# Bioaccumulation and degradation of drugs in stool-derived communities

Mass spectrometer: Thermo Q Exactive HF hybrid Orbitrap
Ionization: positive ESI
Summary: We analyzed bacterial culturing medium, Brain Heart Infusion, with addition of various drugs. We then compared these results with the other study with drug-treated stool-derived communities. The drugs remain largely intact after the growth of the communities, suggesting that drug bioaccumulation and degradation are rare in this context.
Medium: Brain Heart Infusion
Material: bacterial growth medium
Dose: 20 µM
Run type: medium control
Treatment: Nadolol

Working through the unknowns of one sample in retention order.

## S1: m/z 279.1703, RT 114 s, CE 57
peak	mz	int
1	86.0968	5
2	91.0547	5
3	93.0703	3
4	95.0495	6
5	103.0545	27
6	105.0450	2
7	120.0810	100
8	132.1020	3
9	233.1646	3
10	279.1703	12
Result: Main product ions: 120.0810 C8H10N+, 103.0545 C8H7+, 95.0495 C6H7O+, 91.0547 C7H7+, 86.0968 C5H12N+. [M+H]+ of C15H22N2O3; a weak lead is 2-[[(2S)-2-amino-3-phenylpropanoyl]amino]hexanoic acid, CCCCC(NC(=O)C(N)Cc1ccccc1)C(=O)O or something close to it. Likely class: Carboxylic acids and derivatives. (p = 0.52)

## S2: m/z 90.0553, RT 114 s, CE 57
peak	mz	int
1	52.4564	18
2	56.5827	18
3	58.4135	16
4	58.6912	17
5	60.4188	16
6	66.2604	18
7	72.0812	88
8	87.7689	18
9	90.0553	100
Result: The ion is C3H8NO2+. This scan alone may not settle the call. Much of the strong signal is not assigned to this ion.

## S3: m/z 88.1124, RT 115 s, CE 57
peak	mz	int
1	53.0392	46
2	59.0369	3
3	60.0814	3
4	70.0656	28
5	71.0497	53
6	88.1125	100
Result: Ion formula probably C5H14N+. This scan alone may not settle the call.

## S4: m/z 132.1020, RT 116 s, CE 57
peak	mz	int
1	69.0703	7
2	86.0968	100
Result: Fragment formulas: 86.0968 C5H12N+, 69.0703 C5H9+. [M+H]+ of C6H13NO2; a weak lead is Isoleucine, CCC(C)C(N)C(=O)O or something close to it. Likely class: Carboxylic acids and derivatives. (p = 0.53).
Candidates for C6H13NO2 [M+H]+, with the chance of each: 0.53 Isoleucine, CCC(C)C(N)C(=O)O; 0.09 Leucine, CC(C)CC(N)C(=O)O; 0.03 Norleucine, CCCCC(N)C(=O)O; 0.35 not listed

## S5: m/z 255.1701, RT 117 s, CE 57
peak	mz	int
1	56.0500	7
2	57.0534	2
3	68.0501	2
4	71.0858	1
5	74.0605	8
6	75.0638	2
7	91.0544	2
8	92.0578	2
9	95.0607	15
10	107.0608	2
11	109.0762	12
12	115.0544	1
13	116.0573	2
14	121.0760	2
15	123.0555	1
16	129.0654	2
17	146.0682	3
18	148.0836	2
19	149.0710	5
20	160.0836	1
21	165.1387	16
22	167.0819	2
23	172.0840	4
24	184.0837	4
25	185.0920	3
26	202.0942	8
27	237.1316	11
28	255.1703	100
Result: Ion formula probably C13H23N2O3+. This scan alone may not settle the call. (p = 0.85)

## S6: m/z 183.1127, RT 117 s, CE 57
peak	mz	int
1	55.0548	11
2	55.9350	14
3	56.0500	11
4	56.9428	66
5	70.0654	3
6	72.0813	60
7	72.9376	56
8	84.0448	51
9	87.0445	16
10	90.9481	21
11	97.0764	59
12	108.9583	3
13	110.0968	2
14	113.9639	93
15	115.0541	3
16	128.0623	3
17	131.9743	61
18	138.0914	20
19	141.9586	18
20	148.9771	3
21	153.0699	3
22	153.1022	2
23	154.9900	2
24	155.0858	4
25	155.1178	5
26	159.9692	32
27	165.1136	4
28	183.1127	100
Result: The ion is C9H15N2O2+. This scan alone may not settle the call. Much of the strong signal is not assigned to this ion. The spectrum may be mixed.

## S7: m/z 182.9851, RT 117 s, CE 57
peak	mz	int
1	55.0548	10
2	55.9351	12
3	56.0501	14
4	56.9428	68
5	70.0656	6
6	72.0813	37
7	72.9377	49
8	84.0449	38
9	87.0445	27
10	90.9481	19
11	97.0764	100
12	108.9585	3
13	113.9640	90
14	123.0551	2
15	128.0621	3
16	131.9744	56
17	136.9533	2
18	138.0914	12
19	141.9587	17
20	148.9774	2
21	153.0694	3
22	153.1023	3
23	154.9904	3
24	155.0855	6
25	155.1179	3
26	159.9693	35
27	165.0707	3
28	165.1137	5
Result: Reads as inorganic or metal-containing ion. (p = 0.80)

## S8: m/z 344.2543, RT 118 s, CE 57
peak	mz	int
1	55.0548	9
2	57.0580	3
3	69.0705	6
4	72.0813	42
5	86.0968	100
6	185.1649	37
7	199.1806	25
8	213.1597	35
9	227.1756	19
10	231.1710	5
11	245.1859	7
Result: Peaks explained: 185.1649 C10H21N2O+, 86.0968 C5H12N+, 72.0813 C4H10N+. [M+H]+ of C17H33N3O4; a weak lead is Val-Leu-Ile, CCC(C)C(NC(=O)C(CC(C)C)NC(=O)C(N)C(C)C)C(=O)O or something close to it. Likely class: Polypeptides. (p = 0.52).
Candidates for C17H33N3O4 [M+H]+, with the chance of each: 0.06 Val-Ile-Ile, CCC(C)C(NC(=O)C(NC(=O)C(N)C(C)C)C(C)CC)C(=O)O; 0.04 Val-Ile-Leu, CCC(C)C(NC(=O)C(N)C(C)C)C(=O)NC(CC(C)C)C(=O)O; 0.03 Val-Leu-Ile, CCC(C)C(NC(=O)C(CC(C)C)NC(=O)C(N)C(C)C)C(=O)O; 0.87 not listed

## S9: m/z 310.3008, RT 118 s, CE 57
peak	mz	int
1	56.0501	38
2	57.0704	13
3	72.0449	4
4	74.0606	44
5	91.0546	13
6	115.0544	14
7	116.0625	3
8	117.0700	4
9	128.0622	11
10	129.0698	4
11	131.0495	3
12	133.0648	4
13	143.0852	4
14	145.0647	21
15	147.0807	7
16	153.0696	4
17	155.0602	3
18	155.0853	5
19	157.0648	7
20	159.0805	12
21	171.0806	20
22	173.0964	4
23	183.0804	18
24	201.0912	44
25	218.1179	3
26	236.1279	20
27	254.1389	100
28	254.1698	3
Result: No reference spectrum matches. Formula: undetermined. Fragments with one fitting formula: 91.0546 C7H7+, 74.0606 C3H8NO+, 57.0704 C4H9+, 56.0501 C3H6N+. The spectrum may be mixed.

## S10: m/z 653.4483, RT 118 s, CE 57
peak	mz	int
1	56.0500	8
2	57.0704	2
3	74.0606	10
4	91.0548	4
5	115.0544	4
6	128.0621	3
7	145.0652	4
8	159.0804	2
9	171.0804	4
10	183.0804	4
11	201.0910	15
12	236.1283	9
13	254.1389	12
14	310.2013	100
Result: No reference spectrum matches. Candidate ion formulas, none certain: C34H61N4O8+, score 0.48. Fragments with one fitting formula: 74.0606 C3H8NO+, 56.0500 C3H6N+.

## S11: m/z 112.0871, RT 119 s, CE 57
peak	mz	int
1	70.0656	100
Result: Likely formula C5H9N3 ([M+H]+, ion C5H10N3+). (p = 0.87).
Candidates for C5H9N3 [M+H]+, with the chance of each: 0.30 2,5-dihydropyrrole-1-carboximidamide, N=C(N)N1CC=CC1; 0.17 pyrrolidin-2-ylcyanamide, N#CNC1CCCN1; 0.53 not listed

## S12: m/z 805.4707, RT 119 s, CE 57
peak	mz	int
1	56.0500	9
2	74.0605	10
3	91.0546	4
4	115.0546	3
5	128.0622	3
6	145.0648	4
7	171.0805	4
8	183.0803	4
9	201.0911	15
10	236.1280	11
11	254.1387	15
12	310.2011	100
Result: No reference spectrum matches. Formula: undetermined. Fragments with one fitting formula: 74.0605 C3H8NO+, 56.0500 C3H6N+.

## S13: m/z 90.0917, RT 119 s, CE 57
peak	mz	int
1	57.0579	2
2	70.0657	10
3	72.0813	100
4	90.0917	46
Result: [M+H]+ of C4H11NO; best candidate, uncertain: Dimethylethanolamine, CN(C)CCO. Likely class: Organonitrogen compounds. (p = 0.62).
Candidates for C4H11NO [M+H]+, with the chance of each: 0.62 Dimethylethanolamine, CN(C)CCO; 0.38 not listed

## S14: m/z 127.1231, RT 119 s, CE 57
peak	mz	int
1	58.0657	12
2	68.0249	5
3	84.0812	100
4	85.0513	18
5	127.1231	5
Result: Fragment formulas: 84.0812 C5H10N+, 58.0657 C3H8N+. Likely formula C7H14N2 ([M+H]+, ion C7H15N2+). (p = 0.73)

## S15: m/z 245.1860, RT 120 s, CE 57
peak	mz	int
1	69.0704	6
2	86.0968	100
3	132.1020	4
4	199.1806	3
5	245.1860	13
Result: Main product ions: 86.0968 C5H12N+, 69.0704 C5H9+. [M+H]+ of C12H24N2O3; a weak lead is H-Leu-Ile-OH, CCC(C)C(NC(=O)C(N)CC(C)C)C(=O)O or something close to it. Likely class: Carboxylic acids and derivatives. (p = 0.52).
Candidates for C12H24N2O3 [M+H]+, with the chance of each: 0.06 Isoleucylisoleucine, CCC(C)C(N)C(=O)NC(C(=O)O)C(C)CC; 0.05 Leucylleucine, CC(C)CC(N)C(=O)NC(CC(C)C)C(=O)O; 0.05 H-Leu-Ile-OH, CCC(C)C(NC(=O)C(N)CC(C)C)C(=O)O; 0.04 H-Ile-Leu-OH, CCC(C)C(N)C(=O)NC(CC(C)C)C(=O)O; 0.80 not listed

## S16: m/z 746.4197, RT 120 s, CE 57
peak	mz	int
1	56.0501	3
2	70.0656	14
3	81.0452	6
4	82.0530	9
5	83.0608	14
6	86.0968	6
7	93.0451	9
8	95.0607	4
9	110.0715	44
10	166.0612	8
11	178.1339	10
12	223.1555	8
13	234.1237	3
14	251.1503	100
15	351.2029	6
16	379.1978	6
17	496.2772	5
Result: Peaks explained: 178.1339 C10H16N3+, 110.0715 C5H8N3+, 83.0608 C4H7N2+, 70.0656 C4H8N+. Likely formula C35H55N9O9 ([M+H]+, ion C35H56N9O9+). (p = 0.83)

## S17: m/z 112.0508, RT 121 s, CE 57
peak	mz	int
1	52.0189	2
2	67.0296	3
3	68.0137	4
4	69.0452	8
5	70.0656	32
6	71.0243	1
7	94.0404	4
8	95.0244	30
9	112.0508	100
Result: Peaks explained: 95.0244 C4H3N2O+, 94.0404 C4H4N3+, 69.0452 C3H5N2+, 68.0137 C3H2NO+, 67.0296 C3H3N2+, 52.0189 C3H2N+. Likely Cytosine, N=c1ccnc(O)[nH]1 (C4H5N3O, [M+H]+). Likely class: Diazines. (p = 0.81).
Candidates for C4H5N3O [M+H]+, with the chance of each: 0.81 Cytosine, N=c1ccnc(O)[nH]1; 0.19 not listed

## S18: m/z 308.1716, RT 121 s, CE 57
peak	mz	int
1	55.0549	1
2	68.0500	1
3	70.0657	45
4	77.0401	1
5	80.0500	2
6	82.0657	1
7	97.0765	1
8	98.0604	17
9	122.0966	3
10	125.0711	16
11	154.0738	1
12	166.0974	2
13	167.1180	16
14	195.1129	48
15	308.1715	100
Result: Peaks explained: 195.1129 C10H15N2O2+, 98.0604 C5H8NO+, 70.0657 C4H8N+. Likely formula C14H21N5O3 ([M+H]+, ion C14H22N5O3+). (p = 0.78)

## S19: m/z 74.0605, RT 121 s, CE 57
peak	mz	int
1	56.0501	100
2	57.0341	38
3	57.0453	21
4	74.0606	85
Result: Fragments: 57.0341 C3H5O+, 56.0501 C3H6N+. Ion formula probably C3H8NO+. (p = 0.83).
Candidates for C3H7NO [M+H]+, with the chance of each: 0.09 2-aminoprop-2-en-1-ol, C=C(N)CO; 0.08 N-Methylacetamide, CNC(C)=O; 0.07 Propanamide, CCC(N)=O; 0.06 Aminoacetone, CC(=O)CN; 0.06 3-aminoprop-2-en-1-ol, NC=CCO; 0.64 not listed
